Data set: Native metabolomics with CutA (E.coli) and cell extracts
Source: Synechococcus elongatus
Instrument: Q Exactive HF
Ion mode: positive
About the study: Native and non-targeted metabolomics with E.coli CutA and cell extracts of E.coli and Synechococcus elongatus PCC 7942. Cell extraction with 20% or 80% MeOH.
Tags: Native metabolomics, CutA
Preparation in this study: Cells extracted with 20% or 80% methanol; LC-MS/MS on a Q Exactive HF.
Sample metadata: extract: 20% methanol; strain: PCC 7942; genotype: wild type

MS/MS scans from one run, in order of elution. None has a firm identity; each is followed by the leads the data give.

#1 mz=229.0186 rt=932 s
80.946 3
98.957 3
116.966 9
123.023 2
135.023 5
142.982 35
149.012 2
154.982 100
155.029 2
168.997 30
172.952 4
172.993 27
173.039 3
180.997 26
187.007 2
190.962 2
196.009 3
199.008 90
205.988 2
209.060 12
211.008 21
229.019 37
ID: Losses from the precursor: H2O to 211.008, CH2O to 199.008, C2H4O2 to 168.997. No formula scored well. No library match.

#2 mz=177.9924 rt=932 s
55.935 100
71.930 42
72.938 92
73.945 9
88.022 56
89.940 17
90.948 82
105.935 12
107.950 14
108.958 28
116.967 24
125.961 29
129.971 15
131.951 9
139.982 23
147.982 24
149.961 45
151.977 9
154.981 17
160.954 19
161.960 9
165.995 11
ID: Likely inorganic or metal-containing ion. Estimated probability 0.80.

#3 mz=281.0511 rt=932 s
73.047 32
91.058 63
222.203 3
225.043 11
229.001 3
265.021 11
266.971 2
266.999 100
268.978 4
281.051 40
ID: Likely siloxane background ion. Estimated probability 0.95.

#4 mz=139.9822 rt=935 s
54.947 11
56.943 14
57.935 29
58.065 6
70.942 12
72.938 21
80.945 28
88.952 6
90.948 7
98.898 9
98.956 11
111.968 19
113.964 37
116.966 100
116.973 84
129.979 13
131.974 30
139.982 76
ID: Likely inorganic or metal-containing ion. Estimated probability 0.80.

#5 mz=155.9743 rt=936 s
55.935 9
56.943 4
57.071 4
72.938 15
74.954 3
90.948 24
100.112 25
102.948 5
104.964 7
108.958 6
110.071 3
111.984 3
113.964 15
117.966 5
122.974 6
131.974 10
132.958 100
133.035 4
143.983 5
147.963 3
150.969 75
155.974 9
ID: Likely inorganic or metal-containing ion. Estimated probability 0.80.

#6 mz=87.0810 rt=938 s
53.003 6
53.998 2
55.055 11 C4H7+ loss of CH4O
56.965 20
57.034 2
57.071 2
57.935 2
59.050 16 C3H7O+ loss of C2H4
59.931 3
67.055 3
69.034 1
69.071 100 C5H9+ loss of H2O
70.066 4
75.010 2
84.016 3
85.007 5
87.081 19 precursor
ID: Ion C5H11O+, likely [M+H]+ of C5H10O; structure open. Estimated probability 0.89.
Candidates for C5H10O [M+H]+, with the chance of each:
  Pentanal, CCCCC=O (0.20)
  Cyclopentanol, OC1CCCC1 (0.06)
  1-Penten-3-ol, C=CC(O)CC (0.05)
  Tetrahydropyran, C1CCOCC1 (0.05)
  not listed (0.64)

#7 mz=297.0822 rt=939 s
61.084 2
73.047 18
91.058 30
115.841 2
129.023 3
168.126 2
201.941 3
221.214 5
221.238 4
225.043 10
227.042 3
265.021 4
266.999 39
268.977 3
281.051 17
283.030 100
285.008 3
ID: Probably not a sample metabolite as such: iron adduct ion, FeC10H25O4S+. Estimated probability 0.68.

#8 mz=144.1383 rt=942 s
55.935 15
57.071 16 C4H9+ loss of C4H9NO
62.930 8
70.066 44 C4H8N+ loss of C4H10O
70.942 6
71.050 6 C4H7O+ loss of C4H11N
72.938 7
88.076 100 C4H10NO+ loss of C4H8
97.008 13
116.973 9
121.967 10
122.002 5
122.019 6
144.138 14 precursor
ID: Ion C8H18NO+, likely [M+H]+ of C8H17NO; structure open. Estimated probability 0.88.
